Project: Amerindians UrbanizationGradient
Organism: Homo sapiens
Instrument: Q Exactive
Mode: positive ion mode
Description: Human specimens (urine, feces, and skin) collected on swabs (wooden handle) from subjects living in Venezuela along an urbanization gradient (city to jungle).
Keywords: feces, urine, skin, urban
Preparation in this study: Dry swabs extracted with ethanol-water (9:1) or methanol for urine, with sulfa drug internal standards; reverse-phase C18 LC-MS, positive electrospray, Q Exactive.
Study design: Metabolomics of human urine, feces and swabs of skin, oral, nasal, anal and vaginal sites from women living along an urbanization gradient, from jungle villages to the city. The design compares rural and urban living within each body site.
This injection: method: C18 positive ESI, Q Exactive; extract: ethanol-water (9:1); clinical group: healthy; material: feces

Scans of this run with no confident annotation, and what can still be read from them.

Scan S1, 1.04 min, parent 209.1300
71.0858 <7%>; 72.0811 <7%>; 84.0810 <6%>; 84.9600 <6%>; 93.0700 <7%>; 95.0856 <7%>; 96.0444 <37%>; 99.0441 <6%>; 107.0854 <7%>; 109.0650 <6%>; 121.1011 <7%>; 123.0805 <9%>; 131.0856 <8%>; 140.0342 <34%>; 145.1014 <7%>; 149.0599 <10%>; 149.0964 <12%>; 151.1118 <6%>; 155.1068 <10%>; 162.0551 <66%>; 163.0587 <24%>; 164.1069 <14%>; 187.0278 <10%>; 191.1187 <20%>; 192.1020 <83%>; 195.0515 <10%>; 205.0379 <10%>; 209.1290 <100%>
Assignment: Neutral losses: H2O to 191.1187. Low-mass fragments fit 145.1014 C11H13+, 131.0856 C10H11+, 107.0854 C8H11+, 95.0856 C7H11+, 93.0700 C7H9+, 84.0810 C5H10N+, 72.0811 C4H10N+, 71.0858 C5H11+. No confident formula. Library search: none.

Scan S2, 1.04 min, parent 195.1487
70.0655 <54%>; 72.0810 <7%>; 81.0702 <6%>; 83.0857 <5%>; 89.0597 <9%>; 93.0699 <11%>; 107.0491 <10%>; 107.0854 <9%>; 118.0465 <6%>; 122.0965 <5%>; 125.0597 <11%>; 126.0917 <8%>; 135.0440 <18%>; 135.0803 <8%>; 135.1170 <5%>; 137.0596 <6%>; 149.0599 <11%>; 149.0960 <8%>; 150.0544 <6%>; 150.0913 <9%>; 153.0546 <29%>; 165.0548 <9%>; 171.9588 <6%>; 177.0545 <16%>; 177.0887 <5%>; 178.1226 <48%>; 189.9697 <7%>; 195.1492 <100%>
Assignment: Best ion formula, uncertain: C11H19N2O+.
Peak assignments: 70.0655 C4H8N+ loss of C7H11NO; 72.0810 C4H10N+ loss of C7H9NO; 81.0702 C6H9+ loss of C5H10N2O; 83.0857 C6H11+ loss of C5H8N2O; 93.0699 C7H9+ loss of C4H10N2O; 107.0491 C7H7O+ loss of C4H12N2; 107.0854 C8H11+ loss of C3H8N2O; 122.0965 C8H12N+ loss of C3H7NO; 126.0917 C7H12NO+ loss of C4H7N; 135.0803 C9H11O+ loss of C2H8N2; 149.0960 C10H13O+ loss of CH6N2; 150.0913 C9H12NO+ loss of C2H7N; 178.1226 C11H16NO+ loss of NH3; 195.1492 precursor

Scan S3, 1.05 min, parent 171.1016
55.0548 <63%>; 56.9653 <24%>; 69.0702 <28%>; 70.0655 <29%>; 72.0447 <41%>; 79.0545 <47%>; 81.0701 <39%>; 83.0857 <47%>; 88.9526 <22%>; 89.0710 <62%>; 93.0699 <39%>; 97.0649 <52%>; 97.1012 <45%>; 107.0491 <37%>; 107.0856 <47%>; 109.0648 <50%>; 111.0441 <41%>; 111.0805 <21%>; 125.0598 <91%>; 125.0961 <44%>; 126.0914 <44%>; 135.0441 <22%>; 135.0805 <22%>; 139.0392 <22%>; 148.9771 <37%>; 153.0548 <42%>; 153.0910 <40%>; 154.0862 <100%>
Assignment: Neutral losses: CH2O2 to 125.0961, C2H6O to 125.0598, CH2O2 + H2O to 107.0856, C2H2O3 to 97.1012. Low-mass fragments fit 107.0856 C8H11+, 97.1012 C7H13+, 93.0699 C7H9+, 83.0857 C6H11+, 81.0701 C6H9+, 79.0545 C6H7+, 69.0702 C5H9+, 55.0548 C4H7+. No confident formula. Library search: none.

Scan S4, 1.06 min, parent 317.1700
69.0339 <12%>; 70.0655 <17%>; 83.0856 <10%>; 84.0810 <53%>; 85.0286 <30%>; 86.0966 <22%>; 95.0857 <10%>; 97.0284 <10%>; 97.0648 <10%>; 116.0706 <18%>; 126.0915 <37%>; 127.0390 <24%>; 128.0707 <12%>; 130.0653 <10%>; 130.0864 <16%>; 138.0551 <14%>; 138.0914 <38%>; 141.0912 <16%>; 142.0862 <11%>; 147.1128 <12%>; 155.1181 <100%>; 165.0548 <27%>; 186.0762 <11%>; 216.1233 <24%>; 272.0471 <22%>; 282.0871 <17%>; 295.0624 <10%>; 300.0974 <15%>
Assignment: Ion C14H25N2O6+, likely [M+H]+ of C14H24N2O6; structure open.
Peak assignments: 69.0339 C4H5O+; 70.0655 C4H8N+; 83.0856 C6H11+; 84.0810 C5H10N+; 85.0286 C4H5O2+; 86.0966 C5H12N+; 95.0857 C7H11+; 97.0284 C5H5O2+; 97.0648 C6H9O+; 116.0706 C5H10NO2+; 126.0915 C7H12NO+ loss of C7H13NO5; 127.0390 C6H7O3+ loss of C8H18N2O3; 128.0707 C6H10NO2+ loss of C8H15NO4; 130.0653 C9H8N+ loss of C5H17NO6; 130.0864 C6H12NO2+ loss of C8H13NO4; 138.0551 C7H8NO2+ loss of C7H17NO4; 138.0914 C8H12NO+ loss of C6H13NO5; 141.0912 C8H13O2+ loss of C6H12N2O4; 142.0862 C7H12NO2+ loss of C7H13NO4; 147.1128 C6H15N2O2+ loss of C8H10O4; 155.1181 C8H15N2O+ loss of C6H10O5; 165.0548 C9H9O3+ loss of C5H16N2O3; 186.0762 C8H12NO4+ loss of C6H13NO2; 216.1233 C10H18NO4+ loss of C4H7NO2

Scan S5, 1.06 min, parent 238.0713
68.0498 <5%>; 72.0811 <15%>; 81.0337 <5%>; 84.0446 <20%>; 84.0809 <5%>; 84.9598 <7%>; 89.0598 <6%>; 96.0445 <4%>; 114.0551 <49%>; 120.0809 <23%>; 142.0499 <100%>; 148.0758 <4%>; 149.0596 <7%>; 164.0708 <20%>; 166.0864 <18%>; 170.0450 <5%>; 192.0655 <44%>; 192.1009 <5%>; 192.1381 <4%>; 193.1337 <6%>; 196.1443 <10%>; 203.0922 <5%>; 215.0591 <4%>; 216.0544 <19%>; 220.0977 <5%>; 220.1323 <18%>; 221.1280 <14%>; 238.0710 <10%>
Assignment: [M+H]+ of C11H11NO5; best candidate, uncertain: O=C(CN1C(=O)CCC1C(=O)O)c1ccco1.
Peak assignments: 68.0498 C4H6N+ loss of C7H6O5; 81.0337 C5H5O+ loss of C6H7NO4; 84.0446 C4H6NO+ loss of C7H6O4; 114.0551 C5H8NO2+ loss of C6H4O3; 120.0809 C8H10N+ loss of C3H2O5; 142.0499 C6H8NO3+ loss of C5H4O2; 149.0596 C9H9O2+ loss of C2H3NO3; 164.0708 C9H10NO2+ loss of C2H2O3; 166.0864 C9H12NO2+ loss of C2O3; 170.0450 C7H8NO4+ loss of C4H4O; 192.0655 C10H10NO3+ loss of CH2O2; 238.0710 precursor
Candidates for C11H11NO5 [M+H]+, with the chance of each: O=C(CN1C(=O)CCC1C(=O)O)c1ccco1: 0.54; something else: 0.46

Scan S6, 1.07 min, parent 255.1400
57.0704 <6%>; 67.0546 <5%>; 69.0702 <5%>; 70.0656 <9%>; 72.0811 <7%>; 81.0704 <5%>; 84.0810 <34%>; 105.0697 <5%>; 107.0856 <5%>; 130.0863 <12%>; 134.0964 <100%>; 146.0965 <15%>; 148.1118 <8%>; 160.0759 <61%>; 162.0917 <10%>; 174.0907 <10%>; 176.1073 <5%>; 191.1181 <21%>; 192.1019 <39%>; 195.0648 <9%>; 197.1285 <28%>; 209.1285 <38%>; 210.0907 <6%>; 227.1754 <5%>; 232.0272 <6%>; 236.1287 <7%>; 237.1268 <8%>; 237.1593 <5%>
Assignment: Low-mass fragments fit 81.0704 C6H9+, 57.0704 C4H9+. No confident formula. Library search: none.

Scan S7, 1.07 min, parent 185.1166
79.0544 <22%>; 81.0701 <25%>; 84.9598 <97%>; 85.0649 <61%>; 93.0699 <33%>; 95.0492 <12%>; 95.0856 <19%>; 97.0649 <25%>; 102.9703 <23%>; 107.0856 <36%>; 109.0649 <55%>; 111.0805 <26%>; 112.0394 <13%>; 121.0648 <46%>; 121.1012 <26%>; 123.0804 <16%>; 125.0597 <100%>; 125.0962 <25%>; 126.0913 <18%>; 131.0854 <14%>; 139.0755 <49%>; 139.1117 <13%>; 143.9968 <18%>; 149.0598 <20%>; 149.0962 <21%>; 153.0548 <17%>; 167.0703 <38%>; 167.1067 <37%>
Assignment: Ion C10H17O3+, likely [M+H]+ of C10H16O3; structure open.
Peak assignments: 79.0544 C6H7+ loss of C4H10O3; 81.0701 C6H9+ loss of C4H8O3; 85.0649 C5H9O+ loss of C5H8O2; 93.0699 C7H9+ loss of C3H8O3; 95.0492 C6H7O+ loss of C4H10O2; 95.0856 C7H11+ loss of C3H6O3; 97.0649 C6H9O+ loss of C4H8O2; 107.0856 C8H11+ loss of C2H6O3; 109.0649 C7H9O+ loss of C3H8O2; 111.0805 C7H11O+ loss of C3H6O2; 121.0648 C8H9O+ loss of C2H8O2; 123.0804 C8H11O+ loss of C2H6O2; 125.0597 C7H9O2+ loss of C3H8O; 125.0962 C8H13O+ loss of C2H4O2; 131.0854 C10H11+ loss of 3 H2O; 139.0755 C8H11O2+ loss of C2H6O; 139.1117 C9H15O+ loss of CH2O2; 149.0962 C10H13O+ loss of 2 H2O; 167.1067 C10H15O2+ loss of H2O

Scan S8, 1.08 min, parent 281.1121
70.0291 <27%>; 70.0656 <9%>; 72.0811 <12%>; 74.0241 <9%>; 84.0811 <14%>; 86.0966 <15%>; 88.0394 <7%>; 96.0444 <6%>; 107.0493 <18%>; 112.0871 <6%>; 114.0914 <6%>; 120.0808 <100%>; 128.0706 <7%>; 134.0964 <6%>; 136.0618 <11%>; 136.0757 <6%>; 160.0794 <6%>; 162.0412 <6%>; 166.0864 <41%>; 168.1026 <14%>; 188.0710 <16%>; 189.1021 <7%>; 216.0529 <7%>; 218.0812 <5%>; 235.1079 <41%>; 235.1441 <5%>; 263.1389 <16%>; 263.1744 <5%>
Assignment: [M+H]+ of C13H16N2O5; a weak lead is Asp-Phe, NC(CC(=O)O)C(=O)NC(Cc1ccccc1)C(=O)O or something close to it.
Peak assignments: 70.0291 C3H4NO+; 70.0656 C4H8N+; 72.0811 C4H10N+; 74.0241 C2H4NO2+; 84.0811 C5H10N+ loss of C8H7NO5; 86.0966 C5H12N+ loss of C8H5NO5; 88.0394 C3H6NO2+ loss of C10H11NO3; 96.0444 C5H6NO+ loss of C8H11NO4; 107.0493 C7H7O+ loss of C6H10N2O4; 114.0914 C6H12NO+ loss of C7H5NO4; 120.0808 C8H10N+ loss of C5H7NO5; 128.0706 C6H10NO2+ loss of C7H7NO3; 134.0964 C9H12N+ loss of C4H5NO5; 136.0757 C8H10NO+ loss of C5H7NO4; 166.0864 C9H12NO2+ loss of C4H5NO3; 168.1026 C9H14NO2+ loss of C4H3NO3; 188.0710 C11H10NO2+ loss of C2H7NO3; 189.1021 C11H13N2O+ loss of C2H4O4; 218.0812 C12H12NO3+ loss of CH5NO2; 235.1079 C12H15N2O3+ loss of CH2O2
Candidates for C13H16N2O5 [M+H]+, with the chance of each: Asp-Phe, NC(CC(=O)O)C(=O)NC(Cc1ccccc1)C(=O)O: 0.35; H-phe-asp-oh, NC(Cc1ccccc1)C(=O)NC(CC(=O)O)C(=O)O: 0.04; something else: 0.61

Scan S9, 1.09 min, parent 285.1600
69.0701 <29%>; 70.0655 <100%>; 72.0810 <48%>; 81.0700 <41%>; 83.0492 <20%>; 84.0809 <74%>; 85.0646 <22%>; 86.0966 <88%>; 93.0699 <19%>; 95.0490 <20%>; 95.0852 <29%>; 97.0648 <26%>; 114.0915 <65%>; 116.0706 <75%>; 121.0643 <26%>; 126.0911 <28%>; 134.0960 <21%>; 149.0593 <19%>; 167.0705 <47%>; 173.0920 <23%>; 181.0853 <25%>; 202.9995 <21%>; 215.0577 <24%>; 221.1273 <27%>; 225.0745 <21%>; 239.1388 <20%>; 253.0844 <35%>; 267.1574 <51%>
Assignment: Low-mass fragments fit 134.0960 C9H12N+, 95.0852 C7H11+, 93.0699 C7H9+, 86.0966 C5H12N+, 84.0809 C5H10N+, 81.0700 C6H9+, 72.0810 C4H10N+, 70.0655 C4H8N+, 69.0701 C5H9+. Commonly read as 86.0966 (leucine or isoleucine immonium), 84.0809 (lysine or pipecolate immonium), 70.0655 (proline immonium), though other structures fit. Ranked ion formulas (unconfirmed): C17H21N2O2+ (score 0.38, explains 73%). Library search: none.

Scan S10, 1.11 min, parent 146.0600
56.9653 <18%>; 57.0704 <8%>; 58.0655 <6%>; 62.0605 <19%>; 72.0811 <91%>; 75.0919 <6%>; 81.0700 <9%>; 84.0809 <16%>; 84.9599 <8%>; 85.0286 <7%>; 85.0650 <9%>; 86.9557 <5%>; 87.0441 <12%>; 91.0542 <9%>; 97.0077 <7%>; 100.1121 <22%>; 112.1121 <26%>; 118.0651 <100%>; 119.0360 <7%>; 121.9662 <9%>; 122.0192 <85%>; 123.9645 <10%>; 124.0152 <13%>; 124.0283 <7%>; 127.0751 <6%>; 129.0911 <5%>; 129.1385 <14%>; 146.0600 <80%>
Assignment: Best ion formula, uncertain: C9H8NO+. A better scan would help confirm this. Much of the strong signal is not assigned to this ion.

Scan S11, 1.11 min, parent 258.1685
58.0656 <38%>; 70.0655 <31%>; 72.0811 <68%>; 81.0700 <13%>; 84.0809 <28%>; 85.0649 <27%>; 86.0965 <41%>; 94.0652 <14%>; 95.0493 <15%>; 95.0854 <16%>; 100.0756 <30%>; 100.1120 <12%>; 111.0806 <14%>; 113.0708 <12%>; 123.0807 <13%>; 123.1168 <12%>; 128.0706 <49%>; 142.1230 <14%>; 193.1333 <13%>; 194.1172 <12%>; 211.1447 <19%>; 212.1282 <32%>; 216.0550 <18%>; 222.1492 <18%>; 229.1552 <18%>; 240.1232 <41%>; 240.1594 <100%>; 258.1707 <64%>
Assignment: Best ion formula, uncertain: C13H24NO4+. A better scan would help confirm this.
Peak assignments: 58.0656 C3H8N+; 70.0655 C4H8N+ loss of C9H16O4; 72.0811 C4H10N+ loss of C9H14O4; 81.0700 C6H9+ loss of C7H15NO4; 84.0809 C5H10N+ loss of C8H14O4; 85.0649 C5H9O+ loss of C8H15NO3; 86.0965 C5H12N+ loss of C8H12O4; 94.0652 C6H8N+ loss of C7H16O4; 95.0493 C6H7O+ loss of C7H17NO3; 95.0854 C7H11+ loss of C6H13NO4; 100.0756 C5H10NO+ loss of C8H14O3; 100.1120 C6H14N+ loss of C7H10O4; 111.0806 C7H11O+ loss of C6H13NO3; 123.0807 C8H11O+ loss of C5H13NO3; 123.1168 C9H15+ loss of C4H9NO4; 128.0706 C6H10NO2+ loss of C7H14O2; 142.1230 C8H16NO+ loss of C5H8O3; 194.1172 C11H16NO2+ loss of C2H8O2; 212.1282 C11H18NO3+ loss of C2H6O; 222.1492 C13H20NO2+ loss of 2 H2O; 240.1594 C13H22NO3+ loss of H2O; 258.1707 precursor

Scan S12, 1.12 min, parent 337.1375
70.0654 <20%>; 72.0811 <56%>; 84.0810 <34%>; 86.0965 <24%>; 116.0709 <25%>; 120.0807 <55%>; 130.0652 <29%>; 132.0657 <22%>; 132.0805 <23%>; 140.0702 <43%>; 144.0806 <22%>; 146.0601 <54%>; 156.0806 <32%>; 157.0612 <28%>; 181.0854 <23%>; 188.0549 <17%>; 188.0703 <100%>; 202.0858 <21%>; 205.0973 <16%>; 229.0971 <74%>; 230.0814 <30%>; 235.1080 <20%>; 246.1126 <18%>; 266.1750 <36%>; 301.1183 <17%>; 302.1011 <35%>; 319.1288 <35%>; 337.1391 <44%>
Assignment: Ion C16H21N2O6+, likely [M+H]+ of C16H20N2O6; structure open.
Peak assignments: 70.0654 C4H8N+; 72.0811 C4H10N+; 84.0810 C5H10N+; 86.0965 C5H12N+; 116.0709 C5H10NO2+; 120.0807 C8H10N+; 130.0652 C9H8N+; 132.0657 C5H10NO3+; 132.0805 C9H10N+; 140.0702 C7H10NO2+ loss of C9H11NO4; 144.0806 C10H10N+ loss of C6H11NO6; 146.0601 C9H8NO+ loss of C7H13NO5; 156.0806 C11H10N+ loss of C5H11NO6; 157.0612 C6H9N2O3+ loss of C10H12O3; 181.0854 C10H13O3+ loss of C6H8N2O3; 188.0549 C7H10NO5+ loss of C9H11NO; 188.0703 C11H10NO2+ loss of C5H11NO4; 202.0858 C12H12NO2+ loss of C4H9NO4; 205.0973 C11H13N2O2+ loss of C5H8O4; 229.0971 C13H13N2O2+ loss of C3H8O4; 230.0814 C13H12NO3+ loss of C3H9NO3; 235.1080 C12H15N2O3+ loss of C4H6O3; 246.1126 C14H16NO3+ loss of C2H5NO3; 301.1183 C16H17N2O4+ loss of 2 H2O; 302.1011 C16H16NO5+ loss of H2O + NH3; 319.1288 C16H19N2O5+ loss of H2O; 337.1391 precursor

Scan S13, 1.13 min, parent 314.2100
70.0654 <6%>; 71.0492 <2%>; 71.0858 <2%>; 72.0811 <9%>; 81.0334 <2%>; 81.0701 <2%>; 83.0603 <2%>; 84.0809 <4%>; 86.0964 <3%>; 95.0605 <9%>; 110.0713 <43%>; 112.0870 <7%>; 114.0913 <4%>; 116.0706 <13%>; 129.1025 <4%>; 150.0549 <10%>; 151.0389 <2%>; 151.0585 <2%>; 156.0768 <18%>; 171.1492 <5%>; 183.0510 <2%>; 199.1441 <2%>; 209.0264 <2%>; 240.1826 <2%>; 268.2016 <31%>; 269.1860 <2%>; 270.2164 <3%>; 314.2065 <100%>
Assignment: Low-mass fragments fit 116.0706 C5H10NO2+, 95.0605 C5H7N2+, 86.0964 C5H12N+, 84.0809 C5H10N+, 72.0811 C4H10N+, 70.0654 C4H8N+. No confident formula. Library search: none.

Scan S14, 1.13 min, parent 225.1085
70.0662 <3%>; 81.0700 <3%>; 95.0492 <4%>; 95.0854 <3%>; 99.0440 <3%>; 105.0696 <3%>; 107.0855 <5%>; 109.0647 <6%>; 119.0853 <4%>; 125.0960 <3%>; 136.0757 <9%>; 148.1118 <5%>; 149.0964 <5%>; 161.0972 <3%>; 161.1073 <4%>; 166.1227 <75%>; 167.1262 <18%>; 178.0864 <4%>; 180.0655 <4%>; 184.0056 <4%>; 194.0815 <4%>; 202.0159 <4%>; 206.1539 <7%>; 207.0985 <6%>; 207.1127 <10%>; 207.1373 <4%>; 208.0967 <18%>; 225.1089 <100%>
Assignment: Best ion formula, uncertain: C10H18NaO4+. A better scan would help confirm this. Much of the strong signal is not assigned to this ion.

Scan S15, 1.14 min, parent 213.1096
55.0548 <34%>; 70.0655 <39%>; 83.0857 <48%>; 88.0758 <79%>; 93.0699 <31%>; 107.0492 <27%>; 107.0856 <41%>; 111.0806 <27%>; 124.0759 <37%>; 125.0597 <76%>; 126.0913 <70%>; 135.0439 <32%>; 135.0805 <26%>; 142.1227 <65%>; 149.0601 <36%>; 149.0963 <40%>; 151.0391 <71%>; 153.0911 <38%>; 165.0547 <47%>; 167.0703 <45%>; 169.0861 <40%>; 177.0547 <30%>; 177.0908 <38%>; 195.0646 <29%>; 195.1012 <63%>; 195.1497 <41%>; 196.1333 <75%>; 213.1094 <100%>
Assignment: Low-mass fragments fit 88.0758 C4H10NO+, 83.0857 C6H11+, 70.0655 C4H8N+, 55.0548 C4H7+. Commonly read as 70.0655 (proline immonium), though other structures fit. No confident formula. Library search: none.

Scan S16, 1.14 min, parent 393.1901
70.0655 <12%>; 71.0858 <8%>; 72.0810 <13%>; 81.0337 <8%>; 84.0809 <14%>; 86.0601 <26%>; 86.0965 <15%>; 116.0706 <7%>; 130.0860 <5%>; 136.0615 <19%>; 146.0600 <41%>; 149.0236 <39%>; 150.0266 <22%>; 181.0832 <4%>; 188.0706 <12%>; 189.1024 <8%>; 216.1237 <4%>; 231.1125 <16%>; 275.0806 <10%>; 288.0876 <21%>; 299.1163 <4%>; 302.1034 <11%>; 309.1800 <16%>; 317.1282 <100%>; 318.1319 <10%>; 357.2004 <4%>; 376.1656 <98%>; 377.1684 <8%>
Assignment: Best ion formula, uncertain: C22H25N4O3+. A better scan would help confirm this.
Peak assignments: 70.0655 C4H8N+; 71.0858 C5H11+; 72.0810 C4H10N+; 81.0337 C5H5O+; 84.0809 C5H10N+; 86.0601 C4H8NO+; 86.0965 C5H12N+; 116.0706 C5H10NO2+; 130.0860 C6H12NO2+; 146.0600 C9H8NO+; 149.0236 C8H5O3+; 188.0706 C11H10NO2+; 189.1024 C11H13N2O+; 231.1125 C13H15N2O2+ loss of C9H10N2O; 275.0806 C17H11N2O2+ loss of C5H14N2O; 302.1034 C19H14N2O2+•; 317.1282 C20H17N2O2+ loss of C2H8N2O; 376.1656 C22H22N3O3+ loss of NH3
Candidates for C22H21N3O3 [M+NH4]+, with the chance of each: COc1ccc2[nH]c(C=C3C(=O)Nc4ccccc43)c(CCNC(C)=O)c2c1 (in silico): 0.11; something else: 0.89

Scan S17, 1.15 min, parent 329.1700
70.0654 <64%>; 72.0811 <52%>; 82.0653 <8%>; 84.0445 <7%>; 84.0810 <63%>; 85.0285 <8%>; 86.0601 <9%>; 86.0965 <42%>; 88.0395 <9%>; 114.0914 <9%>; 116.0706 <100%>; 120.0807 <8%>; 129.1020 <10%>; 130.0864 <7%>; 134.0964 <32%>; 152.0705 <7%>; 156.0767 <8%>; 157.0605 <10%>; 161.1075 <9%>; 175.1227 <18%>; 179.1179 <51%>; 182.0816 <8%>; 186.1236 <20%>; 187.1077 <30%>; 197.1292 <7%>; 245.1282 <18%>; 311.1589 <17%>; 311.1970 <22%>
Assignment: Neutral losses: H2O to 311.1589. Ranked ion formulas (unconfirmed): C15H25N2O6+ (score 0.89, explains 91%). If right, neutral C15H24N2O6, [M+H]+. Under C15H25N2O6+: peaks explained: 311.1589 C15H23N2O5+, 245.1282 C14H17N2O2+, 197.1292 C10H17N2O2+, 187.1077 C8H15N2O3+, 182.0816 C9H12NO3+, 179.1179 C10H15N2O+, 175.1227 C11H15N2+, 161.1075 C10H13N2+, 157.0605 C6H9N2O3+, 152.0705 C8H10NO2+, 134.0964 C9H12N+, 130.0864 C6H12NO2+, 129.1020 C6H13N2O+, 120.0807 C8H10N+, 116.0706 C5H10NO2+, 114.0914 C6H12NO+, 88.0395 C3H6NO2+, 86.0965 C5H12N+, 86.0601 C4H8NO+, 85.0285 C4H5O2+, 84.0810 C5H10N+, 84.0445 C4H6NO+, 82.0653 C5H8N+, 72.0811 C4H10N+, 70.0654 C4H8N+. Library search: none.

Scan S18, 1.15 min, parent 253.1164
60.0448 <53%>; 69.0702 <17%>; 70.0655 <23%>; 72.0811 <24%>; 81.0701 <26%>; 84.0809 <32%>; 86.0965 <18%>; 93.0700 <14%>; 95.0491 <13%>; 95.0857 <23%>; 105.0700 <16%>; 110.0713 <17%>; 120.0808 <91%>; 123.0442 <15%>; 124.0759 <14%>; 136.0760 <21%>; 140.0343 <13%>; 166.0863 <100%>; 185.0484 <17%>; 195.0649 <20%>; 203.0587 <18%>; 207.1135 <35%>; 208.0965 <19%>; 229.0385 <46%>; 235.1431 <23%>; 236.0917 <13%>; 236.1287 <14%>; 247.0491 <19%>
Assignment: [M+H]+ of C12H16N2O4; a weak lead is Ser-phe, NC(CO)C(=O)NC(Cc1ccccc1)C(=O)O or something close to it. A better scan would help confirm this.
Peak assignments: 60.0448 C2H6NO+ loss of C10H11NO3; 69.0702 C5H9+ loss of C7H8N2O4; 70.0655 C4H8N+ loss of C8H9NO4; 72.0811 C4H10N+ loss of C8H7NO4; 81.0701 C6H9+ loss of C6H8N2O4; 84.0809 C5H10N+ loss of C7H7NO4; 86.0965 C5H12N+ loss of C7H5NO4; 93.0700 C7H9+ loss of C5H8N2O4; 95.0491 C6H7O+ loss of C6H10N2O3; 95.0857 C7H11+ loss of C5H6N2O4; 105.0700 C8H9+ loss of C4H8N2O4; 120.0808 C8H10N+ loss of C4H7NO4; 123.0442 C7H7O2+ loss of C5H10N2O2; 124.0759 C7H10NO+ loss of C5H7NO3; 136.0760 C8H10NO+ loss of C4H7NO3; 140.0343 C6H6NO3+ loss of C6H11NO; 166.0863 C9H12NO2+ loss of C3H5NO2; 195.0649 C10H11O4+ loss of C2H6N2; 203.0587 C11H9NO3+•; 207.1135 C11H15N2O2+ loss of CH2O2; 208.0965 C11H14NO3+ loss of CH3NO; 236.0917 C12H14NO4+ loss of NH3
Candidates for C12H16N2O4 [M+H]+, with the chance of each: Ser-phe, NC(CO)C(=O)NC(Cc1ccccc1)C(=O)O: 0.61; something else: 0.39

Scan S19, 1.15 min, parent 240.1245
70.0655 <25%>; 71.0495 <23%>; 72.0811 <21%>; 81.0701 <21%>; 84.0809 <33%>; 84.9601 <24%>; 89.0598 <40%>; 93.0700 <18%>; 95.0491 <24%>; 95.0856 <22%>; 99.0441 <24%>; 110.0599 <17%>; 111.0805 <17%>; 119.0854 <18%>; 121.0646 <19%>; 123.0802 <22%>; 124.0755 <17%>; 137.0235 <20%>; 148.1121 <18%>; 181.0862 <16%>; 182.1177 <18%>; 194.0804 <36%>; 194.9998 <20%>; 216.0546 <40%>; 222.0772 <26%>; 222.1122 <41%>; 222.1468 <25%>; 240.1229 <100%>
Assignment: Best ion formula, uncertain: C12H18NO4+. A better scan would help confirm this.
Peak assignments: 70.0655 C4H8N+ loss of C8H10O4; 71.0495 C4H7O+ loss of C8H11NO3; 72.0811 C4H10N+ loss of C8H8O4; 81.0701 C6H9+ loss of C6H9NO4; 84.0809 C5H10N+ loss of C7H8O4; 89.0598 C4H9O2+ loss of C8H9NO2; 93.0700 C7H9+ loss of C5H9NO4; 95.0491 C6H7O+ loss of C6H11NO3; 95.0856 C7H11+ loss of C5H7NO4; 99.0441 C5H7O2+ loss of C7H11NO2; 110.0599 C6H8NO+ loss of C6H10O3; 111.0805 C7H11O+ loss of C5H7NO3; 119.0854 C9H11+ loss of C3H7NO4; 121.0646 C8H9O+ loss of C4H9NO3; 123.0802 C8H11O+ loss of C4H7NO3; 124.0755 C7H10NO+ loss of C5H8O3; 137.0235 C7H5O3+ loss of C5H13NO; 148.1121 C10H14N+ loss of C2H4O4; 181.0862 C10H13O3+ loss of C2H5NO; 182.1177 C10H16NO2+ loss of C2H2O2; 194.0804 C10H12NO3+ loss of C2H6O; 222.1122 C12H16NO3+ loss of H2O; 240.1229 precursor
